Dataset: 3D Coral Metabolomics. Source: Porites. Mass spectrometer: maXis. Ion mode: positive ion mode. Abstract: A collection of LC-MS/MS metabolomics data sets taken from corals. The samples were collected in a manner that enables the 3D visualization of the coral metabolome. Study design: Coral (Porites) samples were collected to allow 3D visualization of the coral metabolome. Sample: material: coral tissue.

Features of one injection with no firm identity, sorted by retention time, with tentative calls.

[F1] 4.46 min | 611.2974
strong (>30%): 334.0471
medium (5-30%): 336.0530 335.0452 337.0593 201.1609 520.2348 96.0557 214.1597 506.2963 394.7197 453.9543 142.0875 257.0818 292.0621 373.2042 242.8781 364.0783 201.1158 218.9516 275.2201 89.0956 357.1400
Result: Losses from the precursor: C3H9NO2 to 520.2348. Small ions: 142.0875 C7H12NO2+, 89.0956 C5H13O+.

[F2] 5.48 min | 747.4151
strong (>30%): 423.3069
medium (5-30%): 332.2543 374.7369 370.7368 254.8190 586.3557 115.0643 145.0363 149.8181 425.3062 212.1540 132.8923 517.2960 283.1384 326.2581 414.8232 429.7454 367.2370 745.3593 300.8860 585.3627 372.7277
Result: Losses from the precursor: C6H10O5 to 585.3627, C12H20O10 to 423.3069.

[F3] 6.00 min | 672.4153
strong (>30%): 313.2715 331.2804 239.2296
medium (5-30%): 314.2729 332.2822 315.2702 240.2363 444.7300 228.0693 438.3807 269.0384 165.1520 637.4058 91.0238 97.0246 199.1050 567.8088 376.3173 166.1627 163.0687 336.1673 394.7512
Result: Tentative composition C31H62NO14+. A better scan would help confirm this.

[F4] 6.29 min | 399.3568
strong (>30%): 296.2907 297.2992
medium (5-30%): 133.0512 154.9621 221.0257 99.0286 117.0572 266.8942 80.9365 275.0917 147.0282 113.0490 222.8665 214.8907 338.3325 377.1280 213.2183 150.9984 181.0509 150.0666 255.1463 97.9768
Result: Tentative composition C23H47N2O3+. Some main peaks are unassigned, so the spectrum may be mixed.

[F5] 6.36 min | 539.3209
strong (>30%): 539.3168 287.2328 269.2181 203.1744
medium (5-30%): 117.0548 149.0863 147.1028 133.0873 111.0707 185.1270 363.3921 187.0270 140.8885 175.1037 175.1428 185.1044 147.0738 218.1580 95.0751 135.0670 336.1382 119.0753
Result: Small ions: 117.0548 C5H9O3+.

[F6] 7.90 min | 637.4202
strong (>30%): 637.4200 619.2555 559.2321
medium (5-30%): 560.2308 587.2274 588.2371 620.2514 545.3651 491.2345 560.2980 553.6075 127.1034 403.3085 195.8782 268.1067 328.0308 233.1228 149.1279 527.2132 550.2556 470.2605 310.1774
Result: Small ions: 149.1279 C6H17N2O2+.

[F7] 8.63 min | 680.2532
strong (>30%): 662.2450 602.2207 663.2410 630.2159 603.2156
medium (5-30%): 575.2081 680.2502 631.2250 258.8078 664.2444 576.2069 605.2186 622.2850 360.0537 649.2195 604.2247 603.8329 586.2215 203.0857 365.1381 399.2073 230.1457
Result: Losses from the precursor: H2O to 662.2450, C2H5NO2 to 605.2186.

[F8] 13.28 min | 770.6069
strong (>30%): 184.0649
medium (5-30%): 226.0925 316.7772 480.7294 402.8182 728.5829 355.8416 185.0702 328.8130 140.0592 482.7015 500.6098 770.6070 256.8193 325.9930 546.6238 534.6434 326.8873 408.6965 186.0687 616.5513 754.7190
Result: Tentatively the lipid PC O-36:3 (C44H85NO7P, [M]+). Some main peaks are unassigned, so the spectrum may be mixed.
